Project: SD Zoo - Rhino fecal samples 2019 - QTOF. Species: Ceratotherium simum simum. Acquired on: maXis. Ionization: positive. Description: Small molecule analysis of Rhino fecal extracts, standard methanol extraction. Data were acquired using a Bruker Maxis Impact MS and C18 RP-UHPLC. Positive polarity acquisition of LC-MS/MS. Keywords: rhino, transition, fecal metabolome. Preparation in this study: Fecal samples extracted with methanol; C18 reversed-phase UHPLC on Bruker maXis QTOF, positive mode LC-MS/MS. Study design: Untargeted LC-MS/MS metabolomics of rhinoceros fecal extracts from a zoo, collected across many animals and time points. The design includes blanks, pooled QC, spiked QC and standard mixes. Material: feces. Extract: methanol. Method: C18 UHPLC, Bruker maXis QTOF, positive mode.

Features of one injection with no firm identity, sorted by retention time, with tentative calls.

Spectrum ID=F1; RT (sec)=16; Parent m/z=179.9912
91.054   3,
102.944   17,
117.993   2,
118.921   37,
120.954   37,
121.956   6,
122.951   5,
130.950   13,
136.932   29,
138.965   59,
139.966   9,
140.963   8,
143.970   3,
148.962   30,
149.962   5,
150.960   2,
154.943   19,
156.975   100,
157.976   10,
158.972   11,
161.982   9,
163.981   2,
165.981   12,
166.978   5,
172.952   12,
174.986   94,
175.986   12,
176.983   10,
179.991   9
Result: Reads as inorganic or metal-containing ion.

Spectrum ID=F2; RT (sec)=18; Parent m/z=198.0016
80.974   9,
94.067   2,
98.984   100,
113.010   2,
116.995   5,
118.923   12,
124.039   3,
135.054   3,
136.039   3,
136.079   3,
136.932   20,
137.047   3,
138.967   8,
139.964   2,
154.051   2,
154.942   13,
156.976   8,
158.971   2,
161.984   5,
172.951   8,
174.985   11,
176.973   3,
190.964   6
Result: Reads as inorganic or metal-containing ion.

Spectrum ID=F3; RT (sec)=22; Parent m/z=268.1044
136.062   100 "C5H6N5+",
137.046   31 "C5H5N4O+",
138.051   2,
150.056   12 "C8H8NO2+",
152.058   4
Result: Tentatively Adenosine, Nc1ncnc2c1ncn2C1OC(CO)C(O)C1O (C10H13N5O4, [M+H]+). Likely class: Purine nucleosides.
Structure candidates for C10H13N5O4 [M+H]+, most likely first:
  Adenosine, Nc1ncnc2c1ncn2C1OC(CO)C(O)C1O, p=65%
  2'-Deoxyguanosine, N=c1nc(O)c2ncn(C3CC(O)C(CO)O3)c2[nH]1, p=3%
  other, p=32%

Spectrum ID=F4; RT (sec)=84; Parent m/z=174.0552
84.961   6,
90.903   14,
128.051   100 "C9H6N+",
129.050   7,
131.934   4,
138.954   6,
146.061   44 "C9H8NO+",
147.063   5
Result: Tentatively 2-quinolinecarboxylic acid, O=C(O)c1ccc2ccccc2n1 (C10H7NO2, [M+H]+).
Structure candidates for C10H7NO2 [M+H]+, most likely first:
  2-quinolinecarboxylic acid, O=C(O)c1ccc2ccccc2n1, p=64%
  other, p=36%

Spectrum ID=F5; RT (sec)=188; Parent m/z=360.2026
65.945   3,
83.087   3,
86.098   4 "C5H12N+",
100.077   6,
101.060   7 "C5H9O2+",
107.086   3,
110.039   3,
110.059   5 "C6H8NO+",
123.080   4 "C8H11O+",
126.093   8 "C7H12NO+",
128.071   100 "C6H10NO2+",
129.073   8,
138.057   9,
144.102   5 "C7H14NO2+",
152.073   3,
155.117   3,
156.065   32 "C7H10NO3+",
163.111   3,
174.075   12 "C7H12NO4+",
182.126   4,
187.049   3,
199.115   3,
207.068   3,
233.069   3,
236.164   3,
264.165   5,
266.174   3,
299.078   3,
303.100   3,
314.204   4,
326.195   5
Result: C17H30NO7+; most likely C17H29NO7 as [M+H]+. No structure assigned.

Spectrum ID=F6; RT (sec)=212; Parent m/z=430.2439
84.081   5 "C5H10N+ tetrahydropyridinium (piperidine type)",
95.084   7 "C7H11+",
99.046   6,
109.061   5,
115.038   10,
123.044   5,
123.116   25 "C9H15+",
124.121   7,
128.108   5 "C7H14NO+",
154.123   5 "C9H16NO+",
159.065   30 "C7H11O4+ from *CCOC(=O)CCC(=O)OC",
176.094   7,
216.122   100 "C10H18NO4+",
217.129   10,
245.069   8,
263.071   7,
271.117   6 "C13H19O6+",
281.077   5,
327.199   6 "C14H31O8+",
349.201   7 "C20H29O5+",
357.140   5,
365.027   5,
367.018   5,
395.045   5,
428.201   5,
430.248   11 "C21H36NO8+ precursor"
Result: Likely COC(=O)CCC(=O)OCCN1C(C)(C)CC(OC(=O)CCC(=O)OC)CC1(C)C (C21H35NO8, [M+H]+).
Structure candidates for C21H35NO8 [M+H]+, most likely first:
  COC(=O)CCC(=O)OCCN1C(C)(C)CC(OC(=O)CCC(=O)OC)CC1(C)C, p=75%
  other, p=25%

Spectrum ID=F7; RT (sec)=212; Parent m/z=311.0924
107.049   13 "C7H7O+",
115.055   3,
119.049   2,
123.046   3,
144.059   3,
145.066   7,
147.044   6 "C9H7O2+",
183.080   4 "C13H11O+",
191.086   6 "C15H11+",
194.076   3,
195.081   3,
209.097   6 "C15H13O+",
210.068   3,
211.073   7,
218.078   4,
219.081   22 "C16H11O+",
220.086   3,
221.095   5 "C16H13O+",
223.076   3,
229.076   4,
231.081   5 "C17H11O+",
235.079   2,
237.091   22 "C16H13O2+",
238.095   2,
247.076   100 "C17H11O2+",
248.079   19,
249.087   7,
253.089   4,
265.087   15 "C17H13O3+",
266.095   3,
267.101   4,
268.109   3,
275.069   4 "C18H11O3+",
293.082   6 "C18H13O4+",
295.096   2,
311.093   6 "C18H15O5+ precursor"
Result: C18H15O5+; most likely C18H14O5 as [M+H]+. No structure assigned.

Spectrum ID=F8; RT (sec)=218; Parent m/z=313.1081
91.056   5,
105.071   5 "C8H9+",
107.048   15 "C7H7O+",
107.083   5,
121.101   6,
123.045   7,
131.048   10,
133.061   5,
150.093   10,
151.094   5,
158.074   7,
160.075   6,
163.034   7,
171.079   5,
175.075   14 "C11H11O2+",
179.083   5,
207.084   7,
219.082   19 "C16H11O+",
221.097   24 "C16H13O+",
225.090   23 "C15H13O2+",
227.059   15,
231.081   42 "C17H11O+",
232.087   17,
235.081   7,
245.071   25,
247.078   32,
249.090   100 "C17H13O2+",
250.096   18,
253.086   7 "C16H13O3+",
263.081   15,
265.084   11 "C17H13O3+",
266.084   5,
269.083   6,
269.113   5,
271.092   6,
277.087   12 "C18H13O3+"
Result: C18H17O5+; most likely C18H16O5 as [M+H]+. No structure assigned.

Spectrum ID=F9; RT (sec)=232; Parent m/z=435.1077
97.103   3,
107.050   33 "C7H7O+",
153.021   5,
187.076   4,
259.090   4,
264.167   4,
292.064   4,
295.058   4,
297.038   4,
298.047   4,
299.048   4,
305.079   4 "C19H13O4+",
311.056   60 "C17H11O6+",
312.057   14,
313.050   3,
323.056   23 "C18H11O6+",
324.058   10,
371.058   3,
371.089   4,
384.066   5,
399.080   5,
401.072   6,
402.074   38,
403.075   6,
405.098   4,
417.098   100 "C24H17O7+",
418.104   20,
419.088   4,
433.219   4,
435.109   6 "C24H19O8+ precursor"
Result: C24H19O8+; most likely C24H18O8 as [M+H]+. No structure assigned.

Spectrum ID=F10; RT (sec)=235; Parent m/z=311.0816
92.050   16 "C6H6N+ from *c1ccc(N)cc1",
108.045   42 "C6H6NO+",
110.060   2,
127.051   4 "C5H7N2O2+",
141.054   5,
154.061   12 "C6H8N3O2+ from *Nc1cc(OC)nc(OC)n1",
155.069   6,
156.012   35 "C6H6NO2S+ from *S(=O)(=O)c1ccc(N)cc1",
156.077   100 "C6H10N3O2+ from *Nc1cc(OC)nc(OC)n1",
157.015   2,
157.049   2,
157.080   7,
173.059   9,
218.023   8 "C6H8N3O4S+ from *S(=O)(=O)Nc1cc(OC)nc(OC)n1",
230.080   4,
245.104   10 "C12H13N4O2+",
311.081   13 "C12H15N4O4S+ precursor"
Result: Likely Sulfadimethoxine, COc1cc(NS(=O)(=O)c2ccc(N)cc2)nc(OC)n1 (C12H14N4O4S, [M+H]+). Likely class: Benzene and substituted derivatives.
Structure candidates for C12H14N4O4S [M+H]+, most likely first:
  Sulfadimethoxine, COc1cc(NS(=O)(=O)c2ccc(N)cc2)nc(OC)n1, p=79%
  sulphamoprine, COc1cc(OC)nc(NS(=O)(=O)c2ccc(N)cc2)n1, p=9%
  Sulfadoxine, COc1ncnc(NS(=O)(=O)c2ccc(N)cc2)c1OC, p=5%
  other, p=7%

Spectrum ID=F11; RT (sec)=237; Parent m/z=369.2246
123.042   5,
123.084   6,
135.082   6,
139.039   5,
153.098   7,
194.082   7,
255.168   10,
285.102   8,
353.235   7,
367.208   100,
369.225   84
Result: Ion formula probably C18H34NaO6+. A better scan would help confirm this.

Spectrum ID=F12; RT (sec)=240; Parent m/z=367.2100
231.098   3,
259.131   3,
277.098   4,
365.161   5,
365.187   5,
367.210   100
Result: Ion formula probably C18H32NaO6+. A better scan would help confirm this.

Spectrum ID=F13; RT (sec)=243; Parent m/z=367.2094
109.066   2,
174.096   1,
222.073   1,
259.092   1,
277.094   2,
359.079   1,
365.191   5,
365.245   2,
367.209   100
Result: Ion formula probably C18H32NaO6+. A better scan would help confirm this.

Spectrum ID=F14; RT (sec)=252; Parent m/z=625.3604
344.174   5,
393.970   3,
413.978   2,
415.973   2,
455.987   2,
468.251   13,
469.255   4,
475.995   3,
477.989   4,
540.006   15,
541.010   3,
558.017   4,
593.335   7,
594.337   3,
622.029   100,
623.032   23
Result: Composition C34H49N4O7+; not identified further. A better scan would help confirm this. Much of the strong signal is not assigned to this ion.

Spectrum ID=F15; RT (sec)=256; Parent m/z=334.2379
81.070   1 "C6H9+",
117.068   1,
118.066   4 "C8H8N+",
133.099   2,
142.081   1,
162.092   4 "C10H12NO+",
174.131   2,
176.107   5 "C11H14NO+",
177.116   5,
188.120   1,
190.124   3 "C12H16NO+",
191.125   2,
216.100   2,
225.168   2,
272.202   13 "C18H26NO+",
273.204   4,
274.213   2,
290.211   7 "C18H28NO2+",
291.217   3,
316.227   2 "C20H30NO2+",
334.238   100 "C20H32NO3+ precursor"
Result: C20H32NO3+; most likely C20H31NO3 as [M+H]+. No structure assigned. A better scan would help confirm this.

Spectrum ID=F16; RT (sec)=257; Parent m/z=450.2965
84.079   5,
95.061   9 "C5H7N2+",
110.071   60 "C5H8N3+",
123.043   8,
135.081   6 "C9H11O+",
136.063   6,
149.061   5,
156.077   36 "C6H10N3O2+",
157.082   9,
316.227   5 "C20H30NO2+",
389.281   7 "C23H37N2O3+",
404.294   36 "C23H38N3O3+",
405.290   28,
406.303   8,
407.315   8,
450.297   100 "C24H40N3O5+ precursor"
Result: C24H40N3O5+; most likely C24H39N3O5 as [M+H]+. No structure assigned. Likely class: Carboxylic acids and derivatives.
